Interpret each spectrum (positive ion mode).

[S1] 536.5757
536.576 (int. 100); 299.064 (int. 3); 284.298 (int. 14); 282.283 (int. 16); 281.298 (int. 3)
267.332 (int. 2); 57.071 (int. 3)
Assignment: Tentative composition C36H74NO+. A better scan would help confirm this. Observed at 6.0 min.

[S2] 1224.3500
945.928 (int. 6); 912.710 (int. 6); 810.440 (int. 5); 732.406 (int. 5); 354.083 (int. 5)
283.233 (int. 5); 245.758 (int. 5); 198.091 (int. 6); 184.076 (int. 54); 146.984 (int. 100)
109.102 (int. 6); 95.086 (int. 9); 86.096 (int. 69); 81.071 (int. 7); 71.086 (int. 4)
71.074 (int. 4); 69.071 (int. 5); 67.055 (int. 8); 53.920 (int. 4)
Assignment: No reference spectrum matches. No formula scored well. Observed at 6.0 min.

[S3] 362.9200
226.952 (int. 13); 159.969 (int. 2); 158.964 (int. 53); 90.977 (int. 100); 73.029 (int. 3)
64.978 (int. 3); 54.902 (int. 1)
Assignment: Likely inorganic or metal-containing ion. Estimated probability 0.80. Observed at 6.2 min.

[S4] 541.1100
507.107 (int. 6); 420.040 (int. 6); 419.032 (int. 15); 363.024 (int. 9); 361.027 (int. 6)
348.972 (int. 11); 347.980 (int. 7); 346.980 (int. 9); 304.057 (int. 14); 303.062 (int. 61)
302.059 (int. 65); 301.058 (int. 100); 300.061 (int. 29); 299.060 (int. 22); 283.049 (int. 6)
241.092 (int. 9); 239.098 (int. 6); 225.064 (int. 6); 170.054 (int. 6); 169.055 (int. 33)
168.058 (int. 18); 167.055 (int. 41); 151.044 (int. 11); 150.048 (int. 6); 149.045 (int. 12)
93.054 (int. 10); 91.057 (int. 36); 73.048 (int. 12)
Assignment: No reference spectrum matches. No formula scored well. Observed at 6.2 min.

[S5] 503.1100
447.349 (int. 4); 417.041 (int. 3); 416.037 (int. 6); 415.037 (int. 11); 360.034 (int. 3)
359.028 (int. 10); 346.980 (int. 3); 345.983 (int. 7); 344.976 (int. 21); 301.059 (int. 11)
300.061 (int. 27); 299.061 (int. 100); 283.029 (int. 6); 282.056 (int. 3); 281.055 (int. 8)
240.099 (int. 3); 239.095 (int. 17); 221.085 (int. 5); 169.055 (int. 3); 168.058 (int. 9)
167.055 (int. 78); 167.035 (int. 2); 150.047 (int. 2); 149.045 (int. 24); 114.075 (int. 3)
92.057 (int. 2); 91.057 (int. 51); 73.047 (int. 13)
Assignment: Likely siloxane background ion. Estimated probability 0.95. Observed at 6.3 min.

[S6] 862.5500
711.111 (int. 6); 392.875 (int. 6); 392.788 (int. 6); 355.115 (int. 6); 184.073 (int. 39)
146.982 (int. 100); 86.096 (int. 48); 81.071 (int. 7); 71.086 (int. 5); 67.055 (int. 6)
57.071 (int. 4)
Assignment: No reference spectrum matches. No formula scored well. Observed at 6.4 min.

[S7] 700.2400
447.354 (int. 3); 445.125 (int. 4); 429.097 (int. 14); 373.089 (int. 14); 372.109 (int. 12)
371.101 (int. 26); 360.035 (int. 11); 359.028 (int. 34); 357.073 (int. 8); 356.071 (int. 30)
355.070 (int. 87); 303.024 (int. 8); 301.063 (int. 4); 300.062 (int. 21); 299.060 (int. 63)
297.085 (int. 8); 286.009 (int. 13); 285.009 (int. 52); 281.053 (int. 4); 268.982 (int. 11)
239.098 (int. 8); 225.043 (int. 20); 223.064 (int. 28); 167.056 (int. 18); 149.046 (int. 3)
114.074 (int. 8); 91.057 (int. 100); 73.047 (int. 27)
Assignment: Likely siloxane background ion. Estimated probability 0.95. Observed at 6.4 min.

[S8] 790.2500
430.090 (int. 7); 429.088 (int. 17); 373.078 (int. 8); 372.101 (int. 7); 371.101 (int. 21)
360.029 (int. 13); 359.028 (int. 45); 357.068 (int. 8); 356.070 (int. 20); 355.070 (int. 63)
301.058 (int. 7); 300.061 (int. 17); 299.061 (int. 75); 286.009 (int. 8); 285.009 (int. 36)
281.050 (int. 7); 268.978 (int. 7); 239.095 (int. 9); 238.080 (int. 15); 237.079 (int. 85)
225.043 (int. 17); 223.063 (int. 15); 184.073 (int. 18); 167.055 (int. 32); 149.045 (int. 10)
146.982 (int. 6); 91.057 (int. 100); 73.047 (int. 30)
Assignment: Likely siloxane background ion. Estimated probability 0.95. Observed at 6.4 min.

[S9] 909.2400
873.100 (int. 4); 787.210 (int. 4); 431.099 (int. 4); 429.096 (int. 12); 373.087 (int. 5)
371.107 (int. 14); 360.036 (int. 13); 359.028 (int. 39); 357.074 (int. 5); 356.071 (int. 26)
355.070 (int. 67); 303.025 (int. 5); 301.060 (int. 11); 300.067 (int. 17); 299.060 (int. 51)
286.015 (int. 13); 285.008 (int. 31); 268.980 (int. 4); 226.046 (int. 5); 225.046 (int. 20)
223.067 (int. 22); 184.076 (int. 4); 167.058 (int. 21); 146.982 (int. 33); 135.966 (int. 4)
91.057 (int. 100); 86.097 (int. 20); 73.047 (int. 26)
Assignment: Likely siloxane background ion. Estimated probability 0.95. Observed at 6.6 min.

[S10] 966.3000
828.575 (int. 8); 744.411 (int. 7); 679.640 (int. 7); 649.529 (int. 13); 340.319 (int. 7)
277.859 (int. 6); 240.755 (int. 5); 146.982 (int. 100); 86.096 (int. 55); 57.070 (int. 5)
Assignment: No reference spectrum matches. No formula scored well. Observed at 6.6 min.

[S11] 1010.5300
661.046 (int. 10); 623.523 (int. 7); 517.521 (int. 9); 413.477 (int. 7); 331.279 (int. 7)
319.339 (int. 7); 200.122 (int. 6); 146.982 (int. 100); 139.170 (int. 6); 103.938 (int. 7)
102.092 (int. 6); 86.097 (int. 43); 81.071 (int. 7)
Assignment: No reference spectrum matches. No formula scored well. Observed at 6.7 min.

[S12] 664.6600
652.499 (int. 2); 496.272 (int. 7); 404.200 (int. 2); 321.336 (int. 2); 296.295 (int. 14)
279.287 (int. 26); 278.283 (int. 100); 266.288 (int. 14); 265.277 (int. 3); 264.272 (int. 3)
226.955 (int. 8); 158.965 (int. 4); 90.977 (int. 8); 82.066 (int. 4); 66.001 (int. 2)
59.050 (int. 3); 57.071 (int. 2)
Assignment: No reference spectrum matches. Tentative formulas, best first: C43H86NO3+ 0.35. Observed at 6.9 min.

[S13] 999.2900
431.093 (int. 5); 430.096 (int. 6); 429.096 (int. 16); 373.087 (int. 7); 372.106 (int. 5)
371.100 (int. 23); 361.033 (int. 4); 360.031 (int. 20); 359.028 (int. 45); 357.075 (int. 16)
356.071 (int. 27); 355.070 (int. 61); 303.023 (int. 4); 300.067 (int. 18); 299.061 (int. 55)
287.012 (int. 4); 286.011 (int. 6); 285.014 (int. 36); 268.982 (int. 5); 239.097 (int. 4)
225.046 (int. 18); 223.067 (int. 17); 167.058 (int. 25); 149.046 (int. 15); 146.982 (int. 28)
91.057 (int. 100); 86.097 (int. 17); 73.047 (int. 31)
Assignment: Likely siloxane background ion. Estimated probability 0.95. Observed at 7.3 min.

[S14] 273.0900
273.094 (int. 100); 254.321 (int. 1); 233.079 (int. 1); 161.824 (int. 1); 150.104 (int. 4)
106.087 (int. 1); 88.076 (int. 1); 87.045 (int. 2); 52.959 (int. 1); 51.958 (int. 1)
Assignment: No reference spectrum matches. No formula scored well. Observed at 7.3 min.

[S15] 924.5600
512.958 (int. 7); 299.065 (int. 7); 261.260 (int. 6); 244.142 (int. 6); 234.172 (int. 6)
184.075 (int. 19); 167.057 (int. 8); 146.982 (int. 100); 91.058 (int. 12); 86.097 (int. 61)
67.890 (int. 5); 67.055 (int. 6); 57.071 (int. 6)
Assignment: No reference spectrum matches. No formula scored well. Observed at 7.3 min.

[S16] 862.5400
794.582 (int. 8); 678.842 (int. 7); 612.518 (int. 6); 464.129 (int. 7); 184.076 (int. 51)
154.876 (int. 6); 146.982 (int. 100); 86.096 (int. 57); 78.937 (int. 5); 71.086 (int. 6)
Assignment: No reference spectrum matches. No formula scored well. Observed at 7.4 min.

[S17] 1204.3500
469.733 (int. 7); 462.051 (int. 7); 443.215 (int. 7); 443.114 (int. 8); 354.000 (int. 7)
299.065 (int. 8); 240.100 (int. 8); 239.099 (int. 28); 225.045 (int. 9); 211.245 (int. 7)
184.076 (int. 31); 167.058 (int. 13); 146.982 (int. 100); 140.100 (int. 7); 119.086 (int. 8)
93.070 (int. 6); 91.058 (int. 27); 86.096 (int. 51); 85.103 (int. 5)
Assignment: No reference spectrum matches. No formula scored well. Observed at 7.5 min.

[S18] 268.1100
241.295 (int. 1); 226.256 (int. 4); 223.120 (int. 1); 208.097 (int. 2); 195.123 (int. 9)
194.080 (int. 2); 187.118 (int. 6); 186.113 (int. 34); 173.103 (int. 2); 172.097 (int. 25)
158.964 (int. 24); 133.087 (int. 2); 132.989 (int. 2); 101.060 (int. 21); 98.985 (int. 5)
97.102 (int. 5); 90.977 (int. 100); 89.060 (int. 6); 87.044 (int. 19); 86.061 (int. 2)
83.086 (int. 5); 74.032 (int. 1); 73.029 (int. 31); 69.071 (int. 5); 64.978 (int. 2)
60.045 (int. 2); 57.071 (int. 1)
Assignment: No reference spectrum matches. No formula scored well. Observed at 7.5 min.

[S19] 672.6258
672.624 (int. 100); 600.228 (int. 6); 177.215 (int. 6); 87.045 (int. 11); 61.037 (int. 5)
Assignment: The ion is C42H83NNaO3+. Another ion of the same compound would help confirm this. Observed at 7.6 min.

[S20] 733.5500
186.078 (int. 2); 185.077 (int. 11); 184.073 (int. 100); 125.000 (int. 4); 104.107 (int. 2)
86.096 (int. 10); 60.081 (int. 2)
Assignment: Tentative composition C39H78N2O8P+. Estimated probability 0.60. Observed at 7.7 min.
Fragment ions: 184.073 = C5H15NO4P+; 86.096 = C5H12N+

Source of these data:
Acquired on: Q Exactive
Preparation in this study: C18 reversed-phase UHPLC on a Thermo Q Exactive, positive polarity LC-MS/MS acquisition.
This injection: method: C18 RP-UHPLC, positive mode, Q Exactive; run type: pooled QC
Title: ONR HumanStudy
Repository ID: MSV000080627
